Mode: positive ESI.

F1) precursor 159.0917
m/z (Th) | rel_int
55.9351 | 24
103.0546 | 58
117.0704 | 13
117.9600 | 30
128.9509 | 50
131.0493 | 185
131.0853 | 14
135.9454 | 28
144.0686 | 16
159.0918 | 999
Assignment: Best ion formula, uncertain: C10H11N2+. Another ion of the same compound would help confirm this. Elutes at 8.0 min.

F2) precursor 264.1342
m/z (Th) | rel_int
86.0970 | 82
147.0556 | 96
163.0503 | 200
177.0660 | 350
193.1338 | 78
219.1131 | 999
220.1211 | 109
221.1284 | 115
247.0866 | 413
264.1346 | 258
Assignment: Best ion formula, uncertain: C13H18N3O3+. Another ion of the same compound would help confirm this. (p = 0.55). Elutes at 7.8 min.
Peak assignments: m/z 86.0970 C5H12N+ | m/z 147.0556 C8H7N2O+ | m/z 163.0503 C8H7N2O2+ | m/z 177.0660 C9H9N2O2+ loss of C4H9NO | m/z 193.1338 C11H17N2O+ loss of C2HNO2 | m/z 219.1131 C12H15N2O2+ loss of CH3NO | m/z 220.1211 C12H16N2O2+• | m/z 264.1346 C13H18N3O3+ precursor

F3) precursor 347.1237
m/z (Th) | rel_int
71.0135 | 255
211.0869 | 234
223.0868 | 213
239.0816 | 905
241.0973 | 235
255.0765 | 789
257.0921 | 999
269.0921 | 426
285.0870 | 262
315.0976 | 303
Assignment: Ion C17H19N2O6+, likely [M+H]+ of C17H18N2O6; structure open. Elutes at 7.9 min.

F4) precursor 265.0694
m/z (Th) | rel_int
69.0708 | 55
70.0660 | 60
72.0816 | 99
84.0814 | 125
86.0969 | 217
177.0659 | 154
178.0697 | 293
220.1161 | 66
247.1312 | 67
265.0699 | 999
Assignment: The ion is C12H10N4NaO2+. Another ion of the same compound would help confirm this. Elutes at 7.9 min.

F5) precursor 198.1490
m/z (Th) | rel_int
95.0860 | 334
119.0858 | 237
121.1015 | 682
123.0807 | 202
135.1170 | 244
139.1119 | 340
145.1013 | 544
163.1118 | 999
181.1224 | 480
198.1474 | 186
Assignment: Best ion formula, uncertain: C11H20NO2+. (p = 0.90). Elutes at 7.9 min.
Peak assignments: m/z 95.0860 C7H11+ | m/z 119.0858 C9H11+ loss of C2H9NO2 | m/z 121.1015 C9H13+ loss of C2H7NO2 | m/z 123.0807 C8H11O+ loss of C3H9NO | m/z 135.1170 C10H15+ loss of CH5NO2 | m/z 139.1119 C9H15O+ loss of C2H5NO | m/z 145.1013 C11H13+ loss of 2 H2O + NH3 | m/z 163.1118 C11H15O+ loss of H2O + NH3 | m/z 181.1224 C11H17O2+ loss of NH3 | m/z 198.1474 C11H20NO2+ precursor

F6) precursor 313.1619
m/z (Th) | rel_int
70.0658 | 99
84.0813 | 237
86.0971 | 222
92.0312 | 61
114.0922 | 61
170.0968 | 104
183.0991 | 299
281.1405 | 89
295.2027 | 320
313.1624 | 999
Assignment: Low-mass fragments fit 114.0922 C6H12NO+, 86.0971 C5H12N+, 84.0813 C5H10N+, 70.0658 C4H8N+. Commonly read as 86.0971 (leucine or isoleucine immonium), 84.0813 (lysine or pipecolate immonium), 70.0658 (proline immonium), though other structures fit. Elutes at 7.8 min.

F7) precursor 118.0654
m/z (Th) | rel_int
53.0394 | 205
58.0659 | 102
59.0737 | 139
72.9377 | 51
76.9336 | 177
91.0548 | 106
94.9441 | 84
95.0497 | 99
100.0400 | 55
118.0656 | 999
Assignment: The ion is C8H8N+. Elutes at 7.9 min.

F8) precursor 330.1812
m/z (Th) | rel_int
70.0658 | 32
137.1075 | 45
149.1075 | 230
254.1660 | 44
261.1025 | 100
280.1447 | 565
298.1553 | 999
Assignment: Losses from the precursor: CH4O to 298.1553. Low-mass fragments fit 149.1075 C9H13N2+. Elutes at 8.1 min.

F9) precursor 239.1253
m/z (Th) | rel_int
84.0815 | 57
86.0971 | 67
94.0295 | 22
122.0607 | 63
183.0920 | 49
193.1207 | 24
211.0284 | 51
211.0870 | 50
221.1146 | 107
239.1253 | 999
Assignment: Losses from the precursor: H2O to 221.1146, CH2O2 to 193.1207. Elutes at 7.9 min.

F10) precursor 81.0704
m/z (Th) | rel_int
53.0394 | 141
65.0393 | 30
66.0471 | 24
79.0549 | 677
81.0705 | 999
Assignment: Losses from the precursor: C2H4 to 53.0394. Low-mass fragments fit 79.0549 C6H7+. Elutes at 8.0 min.

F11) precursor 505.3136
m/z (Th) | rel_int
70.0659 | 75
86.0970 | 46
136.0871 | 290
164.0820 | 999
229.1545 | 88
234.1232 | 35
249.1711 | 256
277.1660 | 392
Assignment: Low-mass fragments fit 164.0820 C8H10N3O+, 136.0871 C7H10N3+, 70.0659 C4H8N+. Elutes at 7.8 min.

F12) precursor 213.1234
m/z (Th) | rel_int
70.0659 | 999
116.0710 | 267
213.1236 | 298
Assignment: [M+H]+ of C10H16N2O3; probably Pro-Pro, O=C(O)C1CCCN1C(=O)C1CCCN1 or a near isomer. Likely class: Carboxylic acids and derivatives. (p = 0.74). Elutes at 8.1 min.
Candidates for C10H16N2O3 [M+H]+, with the chance of each: Pro-Pro, O=C(O)C1CCCN1C(=O)C1CCCN1: 0.74 | not listed: 0.26
Peak assignments: m/z 70.0659 C4H8N+ | m/z 116.0710 C5H10NO2+ loss of C5H7NO | m/z 213.1236 C10H17N2O3+ precursor

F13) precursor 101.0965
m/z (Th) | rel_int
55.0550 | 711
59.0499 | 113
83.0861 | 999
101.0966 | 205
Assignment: Ion C6H13O+, likely [M+H]+ of C6H12O; structure open. (p = 0.74). Elutes at 8.1 min.
Peak assignments: m/z 55.0550 C4H7+ loss of C2H6O | m/z 59.0499 C3H7O+ loss of C3H6 | m/z 83.0861 C6H11+ loss of H2O | m/z 101.0966 C6H13O+ precursor

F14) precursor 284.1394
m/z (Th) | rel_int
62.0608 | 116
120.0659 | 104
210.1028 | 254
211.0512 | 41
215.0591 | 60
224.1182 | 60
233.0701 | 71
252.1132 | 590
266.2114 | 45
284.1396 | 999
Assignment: Best ion formula, uncertain: C16H18N3O2+. (p = 0.58). Elutes at 7.8 min.
Peak assignments: m/z 62.0608 C2H8NO+ | m/z 210.1028 C13H12N3+ loss of C3H6O2 | m/z 211.0512 C12H7N2O2+ loss of C4H11N | m/z 224.1182 C14H14N3+ loss of C2H4O2 | m/z 252.1132 C15H14N3O+ loss of CH4O | m/z 284.1396 C16H18N3O2+ precursor

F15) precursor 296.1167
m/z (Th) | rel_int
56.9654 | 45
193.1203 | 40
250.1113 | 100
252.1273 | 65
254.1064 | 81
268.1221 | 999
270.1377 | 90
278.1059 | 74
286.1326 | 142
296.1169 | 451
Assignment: Losses from the precursor: CO to 268.1221. Candidate ion formulas, none certain: C11H22NO6S+ 0.16; C14H19ClN3O2+ 0.08. Elutes at 8.0 min.

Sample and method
Organism: Caenorhabditis elegans
MS platform: Q Exactive HF
Study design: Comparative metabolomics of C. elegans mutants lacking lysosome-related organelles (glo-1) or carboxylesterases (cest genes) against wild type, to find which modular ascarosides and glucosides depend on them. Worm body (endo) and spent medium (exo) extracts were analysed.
Genotype: glo-1 null mutant
Method: MS2 acquisition: top5
Material: spent medium (exo-metabolome)
Data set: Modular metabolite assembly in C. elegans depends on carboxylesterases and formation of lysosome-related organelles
